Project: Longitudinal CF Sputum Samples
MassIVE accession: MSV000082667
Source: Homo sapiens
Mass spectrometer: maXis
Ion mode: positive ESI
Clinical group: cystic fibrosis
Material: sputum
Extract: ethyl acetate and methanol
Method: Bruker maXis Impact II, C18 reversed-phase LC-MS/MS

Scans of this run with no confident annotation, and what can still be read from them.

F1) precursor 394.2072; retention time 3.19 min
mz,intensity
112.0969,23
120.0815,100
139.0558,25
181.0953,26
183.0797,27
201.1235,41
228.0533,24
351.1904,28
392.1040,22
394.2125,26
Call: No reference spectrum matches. Formula: undetermined. Low-mass fragments fit 120.0815 C8H10N+.

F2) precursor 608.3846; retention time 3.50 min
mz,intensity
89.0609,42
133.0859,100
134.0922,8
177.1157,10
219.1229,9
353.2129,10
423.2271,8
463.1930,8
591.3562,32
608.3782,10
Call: [M+NH4]+ of C26H54O14, probably HO-PEG13-OH, OCCOCCOCCOCCOCCOCCOCCOCCOCCOCCOCCOCCOCCO. Likely class: Organooxygen compounds.
Assigned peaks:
- m/z 608.3782 C26H58NO14+ precursor
- m/z 591.3562 C26H55O14+ loss of NH3
- m/z 219.1229 C10H19O5+
- m/z 133.0859 C6H13O3+ (*CCOCCOCCO)
Chance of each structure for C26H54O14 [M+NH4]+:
- 87% HO-PEG13-OH, OCCOCCOCCOCCOCCOCCOCCOCCOCCOCCOCCOCCOCCO
- 13% other

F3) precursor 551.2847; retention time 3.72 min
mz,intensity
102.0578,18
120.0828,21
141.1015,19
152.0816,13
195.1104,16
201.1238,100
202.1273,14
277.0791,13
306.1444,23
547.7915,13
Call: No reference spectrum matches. Formula: undetermined. Low-mass fragments fit 152.0816 C7H10N3O+.

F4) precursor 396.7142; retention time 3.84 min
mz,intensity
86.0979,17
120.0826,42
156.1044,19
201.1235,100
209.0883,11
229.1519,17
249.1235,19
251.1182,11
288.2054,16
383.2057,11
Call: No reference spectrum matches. Formula: undetermined.

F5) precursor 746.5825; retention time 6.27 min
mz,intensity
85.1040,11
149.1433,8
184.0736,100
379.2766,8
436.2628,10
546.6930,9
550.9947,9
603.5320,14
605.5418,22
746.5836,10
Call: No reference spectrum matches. Candidate ion formulas, none certain: C45H81NO5P+, score 0.20.

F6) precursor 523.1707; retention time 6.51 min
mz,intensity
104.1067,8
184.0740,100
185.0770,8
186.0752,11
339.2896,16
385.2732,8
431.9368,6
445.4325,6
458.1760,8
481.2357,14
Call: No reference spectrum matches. Formula: undetermined. Low-mass fragments fit 104.1067 C5H14NO+.

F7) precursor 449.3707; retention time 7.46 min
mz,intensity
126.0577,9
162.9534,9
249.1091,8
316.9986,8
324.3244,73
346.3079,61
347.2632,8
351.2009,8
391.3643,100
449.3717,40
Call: [M+Na]+ of C25H50N2O3; a weak lead is carboxymethyl-dimethyl-[3-(octadecanoylamino)propyl]azanium, CCCCCCCCCCCCCCCCCC(=O)NCCC[N+](C)(C)CC(=O)[O-] or something close to it. This scan alone may not settle the call.
Assigned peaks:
- m/z 449.3717 C25H50N2NaO3+ precursor
- m/z 391.3643 C23H48N2NaO+ loss of C2H2O2
- m/z 346.3079 C21H41NNaO+
- m/z 324.3244 C21H42NO+
Chance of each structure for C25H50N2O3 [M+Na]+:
- 51% carboxymethyl-dimethyl-[3-(octadecanoylamino)propyl]azanium, CCCCCCCCCCCCCCCCCC(=O)NCCC[N+](C)(C)CC(=O)[O-]
- 49% other

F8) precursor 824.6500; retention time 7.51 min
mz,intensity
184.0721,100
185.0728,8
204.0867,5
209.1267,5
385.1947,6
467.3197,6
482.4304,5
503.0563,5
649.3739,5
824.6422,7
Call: Ion formula probably C48H91NO7P+.
